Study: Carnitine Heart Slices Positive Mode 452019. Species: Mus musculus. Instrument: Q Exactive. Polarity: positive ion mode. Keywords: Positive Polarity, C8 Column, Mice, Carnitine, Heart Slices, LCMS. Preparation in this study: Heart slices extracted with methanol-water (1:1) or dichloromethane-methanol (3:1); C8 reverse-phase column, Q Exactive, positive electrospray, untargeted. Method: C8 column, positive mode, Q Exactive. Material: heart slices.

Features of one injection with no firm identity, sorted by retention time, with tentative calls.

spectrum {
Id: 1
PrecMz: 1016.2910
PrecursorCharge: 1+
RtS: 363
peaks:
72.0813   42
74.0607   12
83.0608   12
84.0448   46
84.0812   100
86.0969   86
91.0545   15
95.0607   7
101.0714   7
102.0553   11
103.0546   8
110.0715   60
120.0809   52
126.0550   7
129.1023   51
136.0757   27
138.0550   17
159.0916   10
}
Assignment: Low-mass fragments fit 159.0916 C10H11N2+, 120.0809 C8H10N+, 110.0715 C5H8N3+, 103.0546 C8H7+, 102.0553 C4H8NO2+, 101.0714 C4H9N2O+, 95.0607 C5H7N2+, 91.0545 C7H7+, 86.0969 C5H12N+, 84.0812 C5H10N+, 84.0448 C4H6NO+, 83.0608 C4H7N2+, 74.0607 C3H8NO+, 72.0813 C4H10N+. No confident formula. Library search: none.

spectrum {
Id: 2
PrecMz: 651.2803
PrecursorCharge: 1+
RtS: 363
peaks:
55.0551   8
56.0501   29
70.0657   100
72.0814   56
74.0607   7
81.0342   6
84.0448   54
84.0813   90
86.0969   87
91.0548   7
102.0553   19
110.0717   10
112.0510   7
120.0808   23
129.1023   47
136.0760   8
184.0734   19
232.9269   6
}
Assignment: Low-mass fragments fit 120.0808 C8H10N+, 102.0553 C4H8NO2+, 91.0548 C7H7+, 86.0969 C5H12N+, 84.0813 C5H10N+, 84.0448 C4H6NO+, 81.0342 C5H5O+, 74.0607 C3H8NO+, 72.0814 C4H10N+, 70.0657 C4H8N+, 56.0501 C3H6N+, 55.0551 C4H7+. No confident formula. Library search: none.

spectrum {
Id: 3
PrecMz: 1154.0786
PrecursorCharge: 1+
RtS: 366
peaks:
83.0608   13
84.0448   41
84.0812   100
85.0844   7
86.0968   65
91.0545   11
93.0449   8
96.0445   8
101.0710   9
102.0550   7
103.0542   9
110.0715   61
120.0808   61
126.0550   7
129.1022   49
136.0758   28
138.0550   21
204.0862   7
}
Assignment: Low-mass fragments fit 120.0808 C8H10N+, 110.0715 C5H8N3+, 103.0542 C8H7+, 102.0550 C4H8NO2+, 101.0710 C4H9N2O+, 93.0449 C5H5N2+, 91.0545 C7H7+, 86.0968 C5H12N+, 84.0812 C5H10N+, 84.0448 C4H6NO+, 83.0608 C4H7N2+. No confident formula. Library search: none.
